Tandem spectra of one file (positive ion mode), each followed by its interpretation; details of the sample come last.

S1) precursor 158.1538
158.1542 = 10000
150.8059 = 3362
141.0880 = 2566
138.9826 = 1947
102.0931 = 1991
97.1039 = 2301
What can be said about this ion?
Best ion formula, uncertain: C9H20NO+. RT = 269 s

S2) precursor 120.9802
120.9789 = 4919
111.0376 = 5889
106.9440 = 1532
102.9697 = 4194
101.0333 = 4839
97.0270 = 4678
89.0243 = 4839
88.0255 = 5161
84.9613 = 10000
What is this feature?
Losses from the precursor: H2O to 102.9697. No formula scored well. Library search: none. RT = 278 s

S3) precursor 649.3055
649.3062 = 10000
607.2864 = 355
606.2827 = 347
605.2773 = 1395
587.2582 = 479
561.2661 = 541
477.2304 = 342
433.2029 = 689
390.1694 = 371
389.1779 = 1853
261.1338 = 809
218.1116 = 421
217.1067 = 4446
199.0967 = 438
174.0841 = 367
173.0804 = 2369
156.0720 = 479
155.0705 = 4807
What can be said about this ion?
Best ion formula, uncertain: C30H49O15+. This ion alone may not settle the call. RT = 298 s.
Peaks: 649.3062: C30H49O15+ precursor; 605.2773: C28H45O14+ (C2H4O lost); 477.2304: C22H37O11+ (C8H12O4 lost); 433.2029: C20H33O10+; 389.1779: C18H29O9+; 261.1338: C12H21O6+; 217.1067: C10H17O5+; 199.0967: C10H15O4+; 173.0804: C8H13O4+; 155.0705: C8H11O3+

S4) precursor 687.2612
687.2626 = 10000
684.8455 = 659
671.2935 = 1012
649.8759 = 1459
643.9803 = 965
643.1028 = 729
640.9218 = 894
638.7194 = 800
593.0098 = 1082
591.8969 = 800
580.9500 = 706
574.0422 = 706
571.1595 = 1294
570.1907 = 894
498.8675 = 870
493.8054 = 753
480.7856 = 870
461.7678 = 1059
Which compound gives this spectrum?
Best ion formula, uncertain: C30H48KO15+. This ion alone may not settle the call. RT = 298 s

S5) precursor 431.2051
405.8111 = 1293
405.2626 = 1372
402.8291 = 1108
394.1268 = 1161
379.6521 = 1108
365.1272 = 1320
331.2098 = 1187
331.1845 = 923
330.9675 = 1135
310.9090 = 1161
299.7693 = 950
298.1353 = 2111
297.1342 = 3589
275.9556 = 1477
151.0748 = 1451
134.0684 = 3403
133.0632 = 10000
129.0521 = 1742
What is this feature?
Best ion formula, uncertain: C24H31O7+. This scan alone may not settle the call. RT = 306 s

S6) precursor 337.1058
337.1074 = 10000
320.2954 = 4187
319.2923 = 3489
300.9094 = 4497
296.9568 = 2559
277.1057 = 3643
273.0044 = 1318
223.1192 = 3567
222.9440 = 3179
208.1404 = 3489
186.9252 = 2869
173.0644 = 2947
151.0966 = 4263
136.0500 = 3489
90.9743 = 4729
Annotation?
Best ion formula, uncertain: C18H18NaO5+. This ion alone may not settle the call. Some main peaks are unassigned, so the spectrum may be mixed. RT = 311 s

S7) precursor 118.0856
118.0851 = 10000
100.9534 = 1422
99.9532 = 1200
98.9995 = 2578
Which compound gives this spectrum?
Best ion formula, uncertain: C5H12NO2+. RT = 311 s

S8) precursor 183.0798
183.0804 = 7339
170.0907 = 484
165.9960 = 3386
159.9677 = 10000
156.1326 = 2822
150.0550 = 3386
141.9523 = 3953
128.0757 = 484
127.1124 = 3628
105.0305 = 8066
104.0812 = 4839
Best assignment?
The ion is C13H11O+. This scan alone may not settle the call. Some main peaks are unassigned, so the spectrum may be mixed. RT = 311 s

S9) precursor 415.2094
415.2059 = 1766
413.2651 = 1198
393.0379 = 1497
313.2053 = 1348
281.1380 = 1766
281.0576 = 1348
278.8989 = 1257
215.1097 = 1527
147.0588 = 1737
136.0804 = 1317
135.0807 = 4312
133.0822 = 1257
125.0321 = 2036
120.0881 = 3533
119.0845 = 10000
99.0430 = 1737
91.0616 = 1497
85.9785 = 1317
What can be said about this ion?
The ion is C24H31O6+. This scan alone may not settle the call. RT = 321 s

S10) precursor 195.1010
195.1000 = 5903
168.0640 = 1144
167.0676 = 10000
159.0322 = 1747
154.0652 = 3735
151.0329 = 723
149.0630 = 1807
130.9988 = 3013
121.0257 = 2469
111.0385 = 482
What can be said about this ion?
Ion C11H15O3+, likely [M+H]+ of C11H14O3; structure open. Some main peaks are unassigned, so the spectrum may be mixed. RT = 322 s

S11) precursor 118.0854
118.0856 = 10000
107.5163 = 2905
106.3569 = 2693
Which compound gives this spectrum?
The ion is C5H12NO2+. This scan alone may not settle the call. RT = 327 s

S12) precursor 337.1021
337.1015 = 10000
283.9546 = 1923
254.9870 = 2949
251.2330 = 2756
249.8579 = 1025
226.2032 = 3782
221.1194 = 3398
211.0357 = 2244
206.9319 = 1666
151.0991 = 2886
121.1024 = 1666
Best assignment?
Best ion formula, uncertain: C18H18NaO5+. This ion alone may not settle the call. RT = 342 s

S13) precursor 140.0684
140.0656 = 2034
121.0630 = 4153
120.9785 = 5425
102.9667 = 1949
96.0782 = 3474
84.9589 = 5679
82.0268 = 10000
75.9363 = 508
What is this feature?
Best ion formula, uncertain: C5H11NNaO2+. This ion alone may not settle the call. RT = 364 s

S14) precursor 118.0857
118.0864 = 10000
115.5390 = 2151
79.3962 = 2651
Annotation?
Best ion formula, uncertain: C5H12NO2+. This scan alone may not settle the call. RT = 383 s

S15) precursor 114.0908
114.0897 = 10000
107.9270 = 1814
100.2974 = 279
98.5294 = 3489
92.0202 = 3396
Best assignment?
Best ion formula, uncertain: C6H12NO+. This scan alone may not settle the call. RT = 384 s

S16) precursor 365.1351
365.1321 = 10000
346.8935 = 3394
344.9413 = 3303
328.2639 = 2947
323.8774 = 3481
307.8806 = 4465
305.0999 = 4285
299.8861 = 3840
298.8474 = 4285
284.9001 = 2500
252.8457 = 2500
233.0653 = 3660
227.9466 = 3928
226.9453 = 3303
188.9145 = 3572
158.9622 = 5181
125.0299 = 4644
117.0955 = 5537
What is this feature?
Best ion formula, uncertain: C20H22NaO5+. This ion alone may not settle the call. Some main peaks are unassigned, so the spectrum may be mixed. RT = 385 s

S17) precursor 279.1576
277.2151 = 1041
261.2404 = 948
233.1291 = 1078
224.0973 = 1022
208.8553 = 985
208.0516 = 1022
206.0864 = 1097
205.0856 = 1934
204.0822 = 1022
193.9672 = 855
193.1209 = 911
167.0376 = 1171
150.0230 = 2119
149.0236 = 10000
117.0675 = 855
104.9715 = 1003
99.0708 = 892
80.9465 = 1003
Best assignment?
Ion C16H23O4+, likely [M+H]+ of C16H22O4; structure open. Likely class: Benzene and substituted derivatives. RT = 389 s.
Candidates for C16H22O4 [M+H]+, with the chance of each: Dibutyl phthalate, CCCCOC(=O)c1ccccc1C(=O)OCCCC 0.18; Diisobutyl phthalate, CC(C)COC(=O)c1ccccc1C(=O)OCC(C)C 0.03; none of these 0.79
Peaks: 205.0856: C12H13O3+ (C4H10O lost); 193.1209: C12H17O2+ (C4H6O2 lost); 149.0236: C8H5O3+ (C8H18O lost)

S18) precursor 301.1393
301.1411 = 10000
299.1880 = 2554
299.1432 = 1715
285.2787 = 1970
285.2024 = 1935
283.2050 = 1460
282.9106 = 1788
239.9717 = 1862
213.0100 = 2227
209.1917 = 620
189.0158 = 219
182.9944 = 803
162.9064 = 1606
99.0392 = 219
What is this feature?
Best ion formula, uncertain: C16H22NaO4+. This scan alone may not settle the call. Some main peaks are unassigned, so the spectrum may be mixed. RT = 392 s

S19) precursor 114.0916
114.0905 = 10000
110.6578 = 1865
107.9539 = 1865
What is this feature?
Best ion formula, uncertain: C6H12NO+. This scan alone may not settle the call. RT = 393 s

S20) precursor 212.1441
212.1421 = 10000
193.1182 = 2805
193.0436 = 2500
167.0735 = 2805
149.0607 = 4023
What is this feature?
Best ion formula, uncertain: C15H18N+. This scan alone may not settle the call. RT = 395 s

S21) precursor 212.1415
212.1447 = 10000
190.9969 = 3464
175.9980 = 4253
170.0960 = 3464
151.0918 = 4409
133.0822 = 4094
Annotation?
Best ion formula, uncertain: C15H18N+. This scan alone may not settle the call. RT = 396 s

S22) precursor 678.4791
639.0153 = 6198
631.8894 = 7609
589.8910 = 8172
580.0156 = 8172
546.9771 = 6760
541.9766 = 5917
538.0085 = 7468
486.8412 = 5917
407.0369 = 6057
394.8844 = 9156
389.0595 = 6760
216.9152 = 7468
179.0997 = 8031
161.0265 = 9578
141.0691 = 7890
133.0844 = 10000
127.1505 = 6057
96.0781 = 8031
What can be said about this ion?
Best ion formula, uncertain: C35H68NO11+. This scan alone may not settle the call. Some main peaks are unassigned, so the spectrum may be mixed. RT = 400 s

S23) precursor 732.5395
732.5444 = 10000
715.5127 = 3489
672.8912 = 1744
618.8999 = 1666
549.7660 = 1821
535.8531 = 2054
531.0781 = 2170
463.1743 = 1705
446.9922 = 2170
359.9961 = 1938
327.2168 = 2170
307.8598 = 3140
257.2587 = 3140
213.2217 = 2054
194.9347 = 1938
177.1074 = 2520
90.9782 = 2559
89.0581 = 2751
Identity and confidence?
Best ion formula, uncertain: C36H78NO13+. This scan alone may not settle the call. Some main peaks are unassigned, so the spectrum may be mixed. RT = 407 s

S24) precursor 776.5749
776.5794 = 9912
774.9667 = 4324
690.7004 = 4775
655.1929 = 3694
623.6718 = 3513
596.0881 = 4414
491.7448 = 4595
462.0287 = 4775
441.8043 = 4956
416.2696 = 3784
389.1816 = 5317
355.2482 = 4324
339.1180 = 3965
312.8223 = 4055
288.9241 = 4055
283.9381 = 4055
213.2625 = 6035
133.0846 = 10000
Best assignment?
Best ion formula, uncertain: C38H82NO14+. This scan alone may not settle the call. Some main peaks are unassigned, so the spectrum may be mixed. RT = 407 s

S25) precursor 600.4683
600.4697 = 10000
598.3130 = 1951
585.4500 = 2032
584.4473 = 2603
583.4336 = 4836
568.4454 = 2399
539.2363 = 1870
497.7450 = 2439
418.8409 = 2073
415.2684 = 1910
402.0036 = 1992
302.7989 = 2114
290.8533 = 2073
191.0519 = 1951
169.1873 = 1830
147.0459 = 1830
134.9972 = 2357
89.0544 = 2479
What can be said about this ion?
The ion is C30H66NO10+. This scan alone may not settle the call. Some main peaks are unassigned, so the spectrum may be mixed. RT = 410 s

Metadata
Mass spectrometer: maXis
Study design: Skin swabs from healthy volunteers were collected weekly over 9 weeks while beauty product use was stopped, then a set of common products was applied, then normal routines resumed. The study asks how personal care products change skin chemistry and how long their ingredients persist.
Method: C18 positive ESI, maXis Q-TOF
Run type: blank
Study: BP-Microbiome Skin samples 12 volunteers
